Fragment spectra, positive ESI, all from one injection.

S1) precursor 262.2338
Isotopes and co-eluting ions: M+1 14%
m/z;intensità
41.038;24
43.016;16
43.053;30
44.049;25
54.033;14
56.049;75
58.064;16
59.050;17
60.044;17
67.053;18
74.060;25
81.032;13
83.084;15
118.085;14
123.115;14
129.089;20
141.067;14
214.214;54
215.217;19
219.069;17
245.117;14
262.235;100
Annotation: Fragments with one fitting formula: 118.085 C5H12NO2+, 60.044 C2H6NO+, 59.050 C3H7O+, 58.064 C3H8N+, 56.049 C3H6N+, 54.033 C3H4N+, 44.049 C2H6N+, 43.053 C3H7+, 43.016 C2H3O+, 41.038 C3H5+. Tentative formulas, best first: C14H32NO3+ 0.29. Retention time: 9.3 min. Energy setting: 20.

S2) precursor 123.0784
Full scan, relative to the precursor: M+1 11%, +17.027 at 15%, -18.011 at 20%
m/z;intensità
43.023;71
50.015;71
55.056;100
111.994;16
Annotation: Tentative composition C8H11O+. This scan alone may not settle the call. Estimated probability 0.81. Retention time: 8.0 min. Energy setting: 20.
Chance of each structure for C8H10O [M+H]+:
- 2,6-Xylenol, Cc1cccc(C)c1O 0.11
- 3,4-Xylenol, Cc1ccc(O)cc1C 0.03
- 2,4-dimethylphenol, Cc1ccc(O)c(C)c1 0.03
- none of these 0.83
Peak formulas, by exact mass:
- m/z 55.056 C4H7+ (loss of C4H4O)

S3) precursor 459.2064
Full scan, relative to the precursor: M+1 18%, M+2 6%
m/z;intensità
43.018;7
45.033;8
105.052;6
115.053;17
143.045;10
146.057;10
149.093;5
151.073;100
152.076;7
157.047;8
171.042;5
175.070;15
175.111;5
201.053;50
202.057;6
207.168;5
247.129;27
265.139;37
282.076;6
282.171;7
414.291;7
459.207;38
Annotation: Fragments with one fitting formula: 45.033 C2H5O+, 43.018 C2H3O+. Tentative formulas, best first: C19H31N4O9+ 0.15. Retention time: 8.6 min. Energy setting: 20.

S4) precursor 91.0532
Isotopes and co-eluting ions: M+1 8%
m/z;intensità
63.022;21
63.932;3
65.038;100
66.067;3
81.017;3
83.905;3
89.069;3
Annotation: Tentative composition C7H7+. Estimated probability 0.51. Retention time: 7.5 min. Energy setting: 20.
Peak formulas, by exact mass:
- m/z 63.022 C5H3+ (loss of C2H4)
- m/z 65.038 C5H5+ (loss of C2H2)

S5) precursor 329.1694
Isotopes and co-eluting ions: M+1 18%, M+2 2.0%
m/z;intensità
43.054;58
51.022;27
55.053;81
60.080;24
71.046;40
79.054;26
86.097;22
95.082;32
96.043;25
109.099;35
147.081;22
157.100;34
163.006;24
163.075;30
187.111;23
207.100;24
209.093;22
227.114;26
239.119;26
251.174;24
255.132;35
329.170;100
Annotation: Fragments with one fitting formula: 86.097 C5H12N+, 60.080 C3H10N+, 55.053 C4H7+, 43.054 C3H7+. Retention time: 9.0 min. Energy setting: 20.

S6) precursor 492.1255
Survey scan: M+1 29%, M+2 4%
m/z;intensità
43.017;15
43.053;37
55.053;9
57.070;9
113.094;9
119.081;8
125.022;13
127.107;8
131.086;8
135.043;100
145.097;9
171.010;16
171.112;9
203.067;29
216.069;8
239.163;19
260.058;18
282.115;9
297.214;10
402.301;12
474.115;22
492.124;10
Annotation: Losses from the precursor: H2O to 474.115. Fragments with one fitting formula: 57.070 C4H9+, 55.053 C4H7+, 43.053 C3H7+, 43.017 C2H3O+. Tentative formulas, best first: C21H27NNaO9S+ 0.32. Retention time: 9.0 min. Energy setting: 20.

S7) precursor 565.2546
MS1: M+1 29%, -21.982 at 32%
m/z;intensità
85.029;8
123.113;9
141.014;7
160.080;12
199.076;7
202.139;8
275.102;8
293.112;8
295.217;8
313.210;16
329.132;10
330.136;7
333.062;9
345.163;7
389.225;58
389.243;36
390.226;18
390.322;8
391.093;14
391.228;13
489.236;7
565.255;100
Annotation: Tentative composition C27H42NaO11+. Another ion of the same compound would help confirm this. Estimated probability 0.72. Retention time: 8.7 min. Energy setting: 20.
Peak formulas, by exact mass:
- m/z 85.029 C4H5O2+
- m/z 141.014 C4H6NaO4+
- m/z 199.076 C13H11O2+
- m/z 313.210 C19H30NaO2+
- m/z 329.132 C17H22NaO5+
- m/z 345.163 C18H26NaO5+
- m/z 389.225 C21H34NaO5+
- m/z 489.236 C23H37O11+ (loss of C4H5Na)
- m/z 565.255 precursor

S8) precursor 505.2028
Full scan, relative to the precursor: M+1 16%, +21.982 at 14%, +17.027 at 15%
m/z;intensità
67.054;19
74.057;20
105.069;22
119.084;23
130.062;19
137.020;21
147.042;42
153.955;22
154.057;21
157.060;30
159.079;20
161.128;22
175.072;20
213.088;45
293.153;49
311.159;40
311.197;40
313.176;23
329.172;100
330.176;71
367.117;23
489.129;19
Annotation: Tentative composition C26H33O10+. This scan alone may not settle the call. Estimated probability 0.76. Retention time: 9.0 min. Energy setting: 20.
Peak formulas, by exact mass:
- m/z 67.054 C5H7+
- m/z 105.069 C8H9+
- m/z 119.084 C9H11+
- m/z 147.042 C9H7O2+
- m/z 159.079 C11H11O+
- m/z 213.088 C14H13O2+
- m/z 293.153 C20H21O2+
- m/z 311.159 C20H23O3+
- m/z 311.197 C21H27O2+
- m/z 313.176 C20H25O3+
- m/z 329.172 C20H25O4+

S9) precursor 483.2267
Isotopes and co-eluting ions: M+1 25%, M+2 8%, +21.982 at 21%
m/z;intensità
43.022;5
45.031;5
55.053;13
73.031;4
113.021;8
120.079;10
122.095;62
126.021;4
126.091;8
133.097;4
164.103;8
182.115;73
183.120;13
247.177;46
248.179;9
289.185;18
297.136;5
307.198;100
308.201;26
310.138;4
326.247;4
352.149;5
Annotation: Losses from the precursor: C6H8O6 to 307.198. Fragments with one fitting formula: 55.053 C4H7+, 45.031 C2H5O+. Tentative formulas, best first: C27H35N2O4S+ 0.15. Retention time: 9.0 min. Energy setting: 20.

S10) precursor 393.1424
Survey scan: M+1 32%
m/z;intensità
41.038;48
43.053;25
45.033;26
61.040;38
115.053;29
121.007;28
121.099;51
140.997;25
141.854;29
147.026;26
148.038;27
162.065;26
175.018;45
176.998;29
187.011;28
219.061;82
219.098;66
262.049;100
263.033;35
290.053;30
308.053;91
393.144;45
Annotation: Fragments with one fitting formula: 45.033 C2H5O+, 43.053 C3H7+, 41.038 C3H5+. Retention time: 8.2 min. Energy setting: 20.

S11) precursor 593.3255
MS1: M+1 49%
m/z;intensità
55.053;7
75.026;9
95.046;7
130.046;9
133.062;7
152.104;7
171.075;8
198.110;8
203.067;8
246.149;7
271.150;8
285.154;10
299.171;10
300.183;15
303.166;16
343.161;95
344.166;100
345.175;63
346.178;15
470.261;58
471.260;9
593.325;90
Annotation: C33H45N4O6+; most likely C33H44N4O6 as [M+H]+. No structure assigned. Class: Tetrapyrroles and derivatives. This scan alone may not settle the call. Estimated probability 0.82. Retention time: 8.4 min. Energy setting: 20.
Chance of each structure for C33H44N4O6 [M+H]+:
- CCC1=C(C)C(=O)NC1CC1=NC(=Cc2[nH]c(CC3NC(=O)C(CC)C3C)c(C)c2CCC(=O)O)C(CCC(=O)O)=C1C (in silico) 0.10
- CCC=C(C)C(Cc1[nH]c(C=C2N=C(CC3NC(=O)C(C)=C3CC)C(C)=C2CCC(=O)O)c(CCC(=O)O)c1C)NC=O 0.03
- none of these 0.87
Peak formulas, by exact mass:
- m/z 55.053 C4H7+
- m/z 133.062 C4H9N2O3+
- m/z 171.075 C7H11N2O3+
- m/z 198.110 C10H16NO3+
- m/z 246.149 C15H20NO2+
- m/z 271.150 C14H23O5+
- m/z 285.154 C12H21N4O4+
- m/z 344.166 C23H22NO2+
- m/z 345.175 C14H25N4O6+
- m/z 470.261 C26H36N3O5+
- m/z 593.325 precursor

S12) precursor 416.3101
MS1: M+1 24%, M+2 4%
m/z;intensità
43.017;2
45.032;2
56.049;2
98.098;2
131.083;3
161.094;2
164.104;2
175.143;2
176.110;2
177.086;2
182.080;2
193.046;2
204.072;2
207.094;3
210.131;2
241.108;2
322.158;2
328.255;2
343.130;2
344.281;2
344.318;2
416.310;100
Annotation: Tentative composition C26H42NO3+. This scan alone may not settle the call. Retention time: 8.3 min. Energy setting: 20.

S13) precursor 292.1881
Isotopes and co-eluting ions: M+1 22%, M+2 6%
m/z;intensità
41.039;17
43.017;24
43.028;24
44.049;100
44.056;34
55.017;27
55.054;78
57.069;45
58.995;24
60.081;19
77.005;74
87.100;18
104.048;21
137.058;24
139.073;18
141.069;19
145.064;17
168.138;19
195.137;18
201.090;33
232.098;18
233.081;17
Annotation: Fragments with one fitting formula: 60.081 C3H10N+, 57.069 C4H9+, 55.054 C4H7+, 55.017 C3H3O+, 44.049 C2H6N+, 43.017 C2H3O+, 41.039 C3H5+. Retention time: 9.0 min. Energy setting: 20.

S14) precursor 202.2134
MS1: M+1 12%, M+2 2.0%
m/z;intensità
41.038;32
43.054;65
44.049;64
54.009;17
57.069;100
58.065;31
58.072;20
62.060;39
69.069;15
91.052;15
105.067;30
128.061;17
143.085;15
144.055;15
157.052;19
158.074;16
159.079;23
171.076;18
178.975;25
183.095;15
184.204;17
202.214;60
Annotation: Tentative composition C12H28NO+. Estimated probability 0.69. Retention time: 9.2 min. Energy setting: 20.
Peak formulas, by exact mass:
- m/z 41.038 C3H5+
- m/z 43.054 C3H7+
- m/z 44.049 C2H6N+
- m/z 57.069 C4H9+
- m/z 58.065 C3H8N+
- m/z 62.060 C2H8NO+
- m/z 69.069 C5H9+
- m/z 184.204 C12H26N+ (loss of H2O)
- m/z 202.214 precursor

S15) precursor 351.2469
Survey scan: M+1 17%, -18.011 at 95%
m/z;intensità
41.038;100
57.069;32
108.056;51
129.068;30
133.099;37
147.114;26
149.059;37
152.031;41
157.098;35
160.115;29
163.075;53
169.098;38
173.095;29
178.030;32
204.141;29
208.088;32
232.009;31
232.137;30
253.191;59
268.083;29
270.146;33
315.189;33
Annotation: Fragments with one fitting formula: 57.069 C4H9+, 41.038 C3H5+. Retention time: 9.4 min. Energy setting: 20.

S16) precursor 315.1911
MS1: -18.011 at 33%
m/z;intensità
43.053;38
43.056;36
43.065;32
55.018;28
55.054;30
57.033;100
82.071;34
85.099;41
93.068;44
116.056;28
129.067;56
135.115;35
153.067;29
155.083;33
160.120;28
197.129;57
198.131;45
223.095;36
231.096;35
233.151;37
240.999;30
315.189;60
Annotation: Fragments with one fitting formula: 85.099 C6H13+, 57.033 C3H5O+, 55.054 C4H7+, 55.018 C3H3O+, 43.053 C3H7+. Retention time: 8.0 min. Energy setting: 20.

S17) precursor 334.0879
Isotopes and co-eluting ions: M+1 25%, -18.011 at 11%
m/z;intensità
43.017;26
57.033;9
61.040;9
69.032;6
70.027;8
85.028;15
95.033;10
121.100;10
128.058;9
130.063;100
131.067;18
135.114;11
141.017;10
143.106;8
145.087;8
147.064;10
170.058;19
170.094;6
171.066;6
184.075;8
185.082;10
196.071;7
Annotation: Fragments with one fitting formula: 70.027 C3H4NO+, 57.033 C3H5O+, 43.017 C2H3O+. Retention time: 7.7 min. Energy setting: 20.

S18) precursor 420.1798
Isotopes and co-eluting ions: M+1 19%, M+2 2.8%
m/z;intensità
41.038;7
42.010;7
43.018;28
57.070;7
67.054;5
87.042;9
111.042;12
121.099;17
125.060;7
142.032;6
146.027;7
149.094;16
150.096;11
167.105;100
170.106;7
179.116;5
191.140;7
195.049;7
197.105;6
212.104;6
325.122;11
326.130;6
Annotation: Tentative composition C18H30NO10+. This scan alone may not settle the call. Estimated probability 0.78. Retention time: 9.0 min. Energy setting: 20.
Peak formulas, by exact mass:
- m/z 41.038 C3H5+
- m/z 43.018 C2H3O+
- m/z 57.070 C4H9+
- m/z 67.054 C5H7+
- m/z 87.042 C4H7O2+
- m/z 111.042 C6H7O2+
- m/z 121.099 C9H13+
- m/z 125.060 C7H9O2+
- m/z 149.094 C10H13O+
- m/z 167.105 C10H15O2+
- m/z 195.049 C6H11O7+

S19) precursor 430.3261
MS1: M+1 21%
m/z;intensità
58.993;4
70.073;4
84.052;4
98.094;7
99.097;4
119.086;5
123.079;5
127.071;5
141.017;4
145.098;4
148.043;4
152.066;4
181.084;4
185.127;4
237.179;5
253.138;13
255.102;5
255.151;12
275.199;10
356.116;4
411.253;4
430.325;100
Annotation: Unassigned. Retention time: 8.5 min. Energy setting: 20.

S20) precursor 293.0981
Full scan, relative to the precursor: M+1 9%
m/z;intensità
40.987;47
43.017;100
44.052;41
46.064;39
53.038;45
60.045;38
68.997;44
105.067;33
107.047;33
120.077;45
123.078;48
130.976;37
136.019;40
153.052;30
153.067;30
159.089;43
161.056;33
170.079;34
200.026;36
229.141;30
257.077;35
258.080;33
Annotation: Losses from the precursor: 2 H2O to 257.077, C5H8O4 to 161.056. Fragments with one fitting formula: 60.045 C2H6NO+, 46.064 C2H8N+, 43.017 C2H3O+. Retention time: 8.1 min. Energy setting: 20.

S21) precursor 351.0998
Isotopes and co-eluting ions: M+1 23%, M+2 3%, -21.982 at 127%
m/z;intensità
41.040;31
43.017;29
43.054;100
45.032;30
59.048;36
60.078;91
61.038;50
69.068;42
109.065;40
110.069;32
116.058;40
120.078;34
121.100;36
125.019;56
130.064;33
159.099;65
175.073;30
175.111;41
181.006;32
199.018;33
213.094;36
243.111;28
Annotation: Fragments with one fitting formula: 69.068 C5H9+, 59.048 C3H7O+, 45.032 C2H5O+, 43.054 C3H7+, 43.017 C2H3O+, 41.040 C3H5+. Retention time: 8.1 min. Energy setting: 20.

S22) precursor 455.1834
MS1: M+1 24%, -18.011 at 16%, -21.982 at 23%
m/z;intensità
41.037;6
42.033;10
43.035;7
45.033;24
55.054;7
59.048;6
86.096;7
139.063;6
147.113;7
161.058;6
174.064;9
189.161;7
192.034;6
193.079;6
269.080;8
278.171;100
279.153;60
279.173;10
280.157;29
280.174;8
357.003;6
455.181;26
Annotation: Losses from the precursor: C6H8O6 to 279.153. Fragments with one fitting formula: 86.096 C5H12N+, 59.048 C3H7O+, 55.054 C4H7+, 45.033 C2H5O+, 42.033 C2H4N+, 41.037 C3H5+. Retention time: 9.0 min. Energy setting: 20.

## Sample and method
Species: Homo sapiens
Acquired on: Bruker TIMS tof MS
Preparation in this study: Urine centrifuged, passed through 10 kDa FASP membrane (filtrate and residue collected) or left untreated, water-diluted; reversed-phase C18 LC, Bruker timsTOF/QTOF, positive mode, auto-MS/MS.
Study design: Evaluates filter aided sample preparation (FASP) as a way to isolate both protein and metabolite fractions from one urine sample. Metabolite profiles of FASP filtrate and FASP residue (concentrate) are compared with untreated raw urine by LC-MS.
Material: urine
Extract: untreated raw urine
Sample metadata: factor: Metabolite peak Area; sample source: Urine
Project: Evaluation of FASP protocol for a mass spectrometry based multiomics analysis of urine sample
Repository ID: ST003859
